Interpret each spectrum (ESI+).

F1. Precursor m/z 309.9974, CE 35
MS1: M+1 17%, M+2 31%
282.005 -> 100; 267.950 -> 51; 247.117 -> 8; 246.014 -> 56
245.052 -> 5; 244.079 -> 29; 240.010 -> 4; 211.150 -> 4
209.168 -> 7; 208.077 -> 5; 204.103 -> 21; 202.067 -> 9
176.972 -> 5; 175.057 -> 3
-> Likely inorganic or metal-containing ion. A better scan would help confirm this. RT = 54 s

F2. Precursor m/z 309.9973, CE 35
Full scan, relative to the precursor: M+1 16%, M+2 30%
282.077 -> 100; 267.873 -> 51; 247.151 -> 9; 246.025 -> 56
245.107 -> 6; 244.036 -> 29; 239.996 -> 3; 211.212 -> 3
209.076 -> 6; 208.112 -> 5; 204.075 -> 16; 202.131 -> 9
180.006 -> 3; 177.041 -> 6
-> Likely inorganic or metal-containing ion. A better scan would help confirm this. RT = 58 s

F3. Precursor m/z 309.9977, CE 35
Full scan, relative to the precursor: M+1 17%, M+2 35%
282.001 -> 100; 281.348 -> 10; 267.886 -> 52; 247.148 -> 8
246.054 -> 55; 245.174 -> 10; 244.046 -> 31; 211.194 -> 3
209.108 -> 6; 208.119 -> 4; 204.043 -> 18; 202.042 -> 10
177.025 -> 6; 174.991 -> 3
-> Likely inorganic or metal-containing ion. A better scan would help confirm this. RT = 51 s

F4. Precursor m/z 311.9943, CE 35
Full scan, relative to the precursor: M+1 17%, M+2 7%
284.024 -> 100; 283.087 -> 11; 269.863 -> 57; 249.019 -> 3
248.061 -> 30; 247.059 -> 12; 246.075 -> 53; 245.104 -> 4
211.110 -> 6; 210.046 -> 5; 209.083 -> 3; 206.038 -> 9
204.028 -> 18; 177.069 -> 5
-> Likely inorganic or metal-containing ion. A better scan would help confirm this. RT = 60 s

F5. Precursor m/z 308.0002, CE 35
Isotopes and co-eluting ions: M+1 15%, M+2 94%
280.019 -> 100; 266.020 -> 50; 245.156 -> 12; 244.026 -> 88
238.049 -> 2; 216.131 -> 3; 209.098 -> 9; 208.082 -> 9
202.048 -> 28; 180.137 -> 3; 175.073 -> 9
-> Likely inorganic or metal-containing ion. A better scan would help confirm this. RT = 59 s

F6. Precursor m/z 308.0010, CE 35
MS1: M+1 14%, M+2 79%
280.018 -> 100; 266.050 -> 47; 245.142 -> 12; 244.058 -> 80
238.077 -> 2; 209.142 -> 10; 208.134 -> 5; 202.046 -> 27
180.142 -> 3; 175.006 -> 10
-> Likely inorganic or metal-containing ion. A better scan would help confirm this. RT = 51 s

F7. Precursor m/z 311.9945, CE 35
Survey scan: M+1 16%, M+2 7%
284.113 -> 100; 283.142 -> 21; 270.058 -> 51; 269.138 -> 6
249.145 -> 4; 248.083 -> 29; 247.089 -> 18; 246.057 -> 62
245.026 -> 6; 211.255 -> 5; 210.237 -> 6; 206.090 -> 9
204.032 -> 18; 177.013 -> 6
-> Likely inorganic or metal-containing ion. A better scan would help confirm this. RT = 56 s

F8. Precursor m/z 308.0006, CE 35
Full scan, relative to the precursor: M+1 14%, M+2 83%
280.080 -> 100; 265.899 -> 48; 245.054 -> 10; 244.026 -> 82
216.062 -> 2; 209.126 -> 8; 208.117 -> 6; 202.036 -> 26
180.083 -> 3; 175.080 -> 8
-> Likely inorganic or metal-containing ion. A better scan would help confirm this. RT = 54 s

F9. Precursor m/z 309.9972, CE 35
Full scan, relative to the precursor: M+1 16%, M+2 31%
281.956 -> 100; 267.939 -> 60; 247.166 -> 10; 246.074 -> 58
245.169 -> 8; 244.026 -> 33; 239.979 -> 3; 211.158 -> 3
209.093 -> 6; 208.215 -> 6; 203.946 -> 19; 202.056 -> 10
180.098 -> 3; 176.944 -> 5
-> Likely inorganic or metal-containing ion. A better scan would help confirm this. RT = 59 s

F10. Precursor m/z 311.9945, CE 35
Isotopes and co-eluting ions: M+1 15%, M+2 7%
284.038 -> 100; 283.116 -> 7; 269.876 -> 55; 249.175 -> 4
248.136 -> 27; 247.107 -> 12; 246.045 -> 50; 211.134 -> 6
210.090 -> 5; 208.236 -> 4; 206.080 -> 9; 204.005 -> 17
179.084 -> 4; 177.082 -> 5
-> Likely inorganic or metal-containing ion. A better scan would help confirm this. RT = 58 s

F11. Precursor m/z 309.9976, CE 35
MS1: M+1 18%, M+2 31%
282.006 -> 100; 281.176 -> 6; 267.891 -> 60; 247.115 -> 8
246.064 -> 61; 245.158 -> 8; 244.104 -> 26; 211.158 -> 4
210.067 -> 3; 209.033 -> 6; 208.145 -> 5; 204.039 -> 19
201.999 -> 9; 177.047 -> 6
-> Likely inorganic or metal-containing ion. A better scan would help confirm this. RT = 52 s

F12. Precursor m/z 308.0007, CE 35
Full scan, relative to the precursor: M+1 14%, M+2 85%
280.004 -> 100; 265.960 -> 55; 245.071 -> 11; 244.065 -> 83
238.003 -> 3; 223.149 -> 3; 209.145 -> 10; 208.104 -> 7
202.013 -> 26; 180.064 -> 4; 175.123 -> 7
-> Likely inorganic or metal-containing ion. A better scan would help confirm this. RT = 52 s

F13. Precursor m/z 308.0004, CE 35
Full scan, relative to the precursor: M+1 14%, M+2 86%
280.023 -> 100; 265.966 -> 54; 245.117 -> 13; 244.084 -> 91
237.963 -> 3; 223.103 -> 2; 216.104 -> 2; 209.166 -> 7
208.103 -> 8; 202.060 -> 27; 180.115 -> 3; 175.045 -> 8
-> Likely inorganic or metal-containing ion. A better scan would help confirm this. RT = 61 s

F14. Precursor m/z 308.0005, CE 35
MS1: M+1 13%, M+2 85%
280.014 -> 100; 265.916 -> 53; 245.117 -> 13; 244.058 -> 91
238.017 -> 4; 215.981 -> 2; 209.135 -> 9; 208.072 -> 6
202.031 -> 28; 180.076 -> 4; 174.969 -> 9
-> Likely inorganic or metal-containing ion. A better scan would help confirm this. RT = 56 s

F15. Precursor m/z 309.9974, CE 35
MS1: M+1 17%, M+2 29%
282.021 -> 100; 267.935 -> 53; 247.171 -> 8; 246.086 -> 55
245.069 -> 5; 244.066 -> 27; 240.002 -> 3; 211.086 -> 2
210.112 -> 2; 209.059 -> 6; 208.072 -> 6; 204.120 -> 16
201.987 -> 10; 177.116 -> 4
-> Likely inorganic or metal-containing ion. A better scan would help confirm this. RT = 56 s

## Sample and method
Study organism: Brassica oleracea var. capitata
Instrument: LTQ-FT (Thermo Fisher Scientific)
Sample metadata: tissue: leaf; cultivar: Satsuki Jouou; organism: Brassica oleracea var. capitata
Title: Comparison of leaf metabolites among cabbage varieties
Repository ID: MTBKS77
